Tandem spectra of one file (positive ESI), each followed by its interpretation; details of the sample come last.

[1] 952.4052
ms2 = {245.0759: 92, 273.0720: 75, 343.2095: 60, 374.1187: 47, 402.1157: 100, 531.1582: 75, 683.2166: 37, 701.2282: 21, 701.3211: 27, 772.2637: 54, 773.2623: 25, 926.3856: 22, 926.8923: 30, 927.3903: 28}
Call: No annotation. Retention 4.0 min.

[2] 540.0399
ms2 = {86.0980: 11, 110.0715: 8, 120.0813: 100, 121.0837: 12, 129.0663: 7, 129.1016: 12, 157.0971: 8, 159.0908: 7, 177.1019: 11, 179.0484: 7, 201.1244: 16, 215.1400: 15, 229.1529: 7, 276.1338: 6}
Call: Fragments with one fitting formula: 129.0663 C5H9N2O2+, 120.0813 C8H10N+, 110.0715 C5H8N3+. Often a marker: 120.0813 (phenylalanine immonium); isomers are possible. Retention 4.2 min.

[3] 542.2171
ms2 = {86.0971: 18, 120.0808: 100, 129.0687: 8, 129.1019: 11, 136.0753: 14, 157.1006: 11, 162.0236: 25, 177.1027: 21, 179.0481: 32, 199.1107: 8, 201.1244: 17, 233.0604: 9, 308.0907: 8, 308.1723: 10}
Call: Fragments with one fitting formula: 120.0808 C8H10N+, 86.0971 C5H12N+. Often a marker: 120.0808 (phenylalanine immonium), 86.0971 (leucine or isoleucine immonium); isomers are possible. Retention 4.3 min.

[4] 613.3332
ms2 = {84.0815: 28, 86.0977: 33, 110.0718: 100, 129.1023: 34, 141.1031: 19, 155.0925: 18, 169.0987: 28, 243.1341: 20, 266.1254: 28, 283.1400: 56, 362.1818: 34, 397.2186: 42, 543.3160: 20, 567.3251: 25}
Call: Fragments with one fitting formula: 141.1031 C7H13N2O+, 129.1023 C6H13N2O+, 110.0718 C5H8N3+, 84.0815 C5H10N+. Often a marker: 110.0718 (histidine immonium), 84.0815 (lysine or pipecolate immonium); isomers are possible. Retention 4.3 min.

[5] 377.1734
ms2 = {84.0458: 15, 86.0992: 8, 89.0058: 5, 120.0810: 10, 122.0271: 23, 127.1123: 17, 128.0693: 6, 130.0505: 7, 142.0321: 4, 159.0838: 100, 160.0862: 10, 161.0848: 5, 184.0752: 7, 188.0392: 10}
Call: C16H29N2O6S+; most likely C16H28N2O6S as [M+H]+. No structure assigned. Likely class: Carboxylic acids and derivatives. Estimated probability 0.88. Retention 4.3 min.
Assigned peaks: m/z 89.0058 C3H5OS+ | m/z 120.0810 C8H10N+ | m/z 122.0271 C3H8NO2S+ | m/z 127.1123 C8H15O+ | m/z 130.0505 C5H8NO3+ | m/z 142.0321 C6H8NOS+ | m/z 159.0838 C8H15OS+ | m/z 188.0392 C7H10NO3S+

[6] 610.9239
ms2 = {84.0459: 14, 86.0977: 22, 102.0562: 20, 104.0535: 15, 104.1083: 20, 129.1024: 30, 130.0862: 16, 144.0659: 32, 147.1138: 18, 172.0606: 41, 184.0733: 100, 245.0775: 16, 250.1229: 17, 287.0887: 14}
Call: Fragments with one fitting formula: 147.1138 C6H15N2O2+, 144.0659 C6H10NO3+, 129.1024 C6H13N2O+. Retention 4.4 min.

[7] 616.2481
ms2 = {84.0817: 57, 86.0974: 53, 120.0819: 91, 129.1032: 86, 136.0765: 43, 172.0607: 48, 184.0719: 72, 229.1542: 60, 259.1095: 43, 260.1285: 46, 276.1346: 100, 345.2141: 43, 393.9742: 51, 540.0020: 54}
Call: Fragments with one fitting formula: 136.0765 C8H10NO+. Often a marker: 136.0765 (tyrosine immonium); isomers are possible. Retention 4.4 min.

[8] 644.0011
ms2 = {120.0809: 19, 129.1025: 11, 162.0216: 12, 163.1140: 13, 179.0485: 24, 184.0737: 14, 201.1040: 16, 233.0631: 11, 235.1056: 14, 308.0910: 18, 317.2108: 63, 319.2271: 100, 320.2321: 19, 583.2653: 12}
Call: Fragments with one fitting formula: 129.1025 C6H13N2O+, 120.0809 C8H10N+. Often a marker: 120.0809 (phenylalanine immonium); isomers are possible. Retention 4.9 min.

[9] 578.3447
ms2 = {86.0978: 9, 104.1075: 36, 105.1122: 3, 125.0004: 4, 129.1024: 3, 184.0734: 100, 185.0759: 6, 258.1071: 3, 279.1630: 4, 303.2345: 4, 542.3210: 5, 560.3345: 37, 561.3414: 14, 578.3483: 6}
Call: Likely the lipid PC 20:2;O (C28H52NO9P, [M+H]+). Estimated probability 0.74. Retention 5.0 min.
Assigned peaks: m/z 104.1075 C5H14NO+ | m/z 184.0734 C5H15NO4P+ | m/z 560.3345 C28H51NO8P+ (loss of H2O) | m/z 578.3483 C28H53NO9P+ precursor

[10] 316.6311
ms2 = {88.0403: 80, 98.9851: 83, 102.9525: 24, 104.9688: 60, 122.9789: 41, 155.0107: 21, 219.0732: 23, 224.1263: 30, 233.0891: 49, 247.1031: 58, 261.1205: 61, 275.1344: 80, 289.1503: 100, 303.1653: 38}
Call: Unknown. Retention 5.0 min.

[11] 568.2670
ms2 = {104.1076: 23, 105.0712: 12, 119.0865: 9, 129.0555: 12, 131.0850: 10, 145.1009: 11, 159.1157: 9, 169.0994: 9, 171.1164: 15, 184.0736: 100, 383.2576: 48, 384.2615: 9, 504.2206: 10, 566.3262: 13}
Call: Tentatively the lipid PS 22:5 (C28H44NO10P, [M+H-H2O]+). Estimated probability 0.56. Retention 5.7 min.
Assigned peaks: m/z 104.1076 C5H14NO+ | m/z 119.0865 C9H11+ | m/z 129.0555 C6H9O3+ | m/z 131.0850 C10H11+ | m/z 145.1009 C11H13+ | m/z 169.0994 C6H18O3P+ | m/z 171.1164 C13H15+ | m/z 184.0736 C5H15NO4P+

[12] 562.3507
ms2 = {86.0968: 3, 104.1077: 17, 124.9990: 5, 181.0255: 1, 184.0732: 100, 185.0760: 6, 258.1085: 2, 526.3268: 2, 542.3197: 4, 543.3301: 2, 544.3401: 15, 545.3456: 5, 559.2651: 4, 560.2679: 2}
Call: Likely the lipid PC 20:2 (C28H52NO8P, [M+H]+). Estimated probability 0.77. Retention 5.7 min.
Assigned peaks: m/z 104.1077 C5H14NO+ | m/z 184.0732 C5H15NO4P+ | m/z 544.3401 C28H51NO7P+ (loss of H2O)

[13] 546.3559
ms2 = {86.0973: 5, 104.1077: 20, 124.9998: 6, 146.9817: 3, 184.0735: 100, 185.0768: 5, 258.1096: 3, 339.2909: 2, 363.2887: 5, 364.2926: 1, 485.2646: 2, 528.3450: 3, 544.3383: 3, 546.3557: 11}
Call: Likely the lipid LPC 20:3 (C28H52NO7P, [M+H]+). Estimated probability 0.73. Retention 6.5 min.
Assigned peaks: m/z 86.0973 C5H12N+ | m/z 104.1077 C5H14NO+ | m/z 124.9998 C2H6O4P+ | m/z 184.0735 C5H15NO4P+ | m/z 546.3557 C28H53NO7P+ precursor

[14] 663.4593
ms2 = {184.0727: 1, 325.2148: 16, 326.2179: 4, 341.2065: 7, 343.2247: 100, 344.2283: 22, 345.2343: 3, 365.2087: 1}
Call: Best ion formula, uncertain: C40H64NaO6+. Another ion of the same compound would help confirm this. Estimated probability 0.52. Retention 6.9 min.
Assigned peaks: m/z 325.2148 C20H30NaO2+ | m/z 343.2247 C20H32NaO3+

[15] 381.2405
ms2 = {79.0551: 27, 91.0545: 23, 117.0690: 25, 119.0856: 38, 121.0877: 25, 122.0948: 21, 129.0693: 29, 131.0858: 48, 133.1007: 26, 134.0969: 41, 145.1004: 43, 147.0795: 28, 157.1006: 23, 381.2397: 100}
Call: Fragments with one fitting formula: 134.0969 C9H12N+, 131.0858 C10H11+, 119.0856 C9H11+, 91.0545 C7H7+. Often a marker: 91.0545 (benzyl or tropylium); isomers are possible. Retention 7.6 min.

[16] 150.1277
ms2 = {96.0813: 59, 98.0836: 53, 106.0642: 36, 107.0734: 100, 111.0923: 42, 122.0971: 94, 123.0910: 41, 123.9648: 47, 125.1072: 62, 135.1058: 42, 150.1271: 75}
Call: Best ion formula, uncertain: C10H16N+. The call may need more than this one scan. Retention 11.9 min.

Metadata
Sample origin: Kyphosus vaigiensis
Instrument: maXis
Preparation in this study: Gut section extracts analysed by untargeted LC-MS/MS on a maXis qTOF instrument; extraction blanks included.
Sample: material: pyloric caeca; treatment: Sargassum diet; setting: farmed
Dataset: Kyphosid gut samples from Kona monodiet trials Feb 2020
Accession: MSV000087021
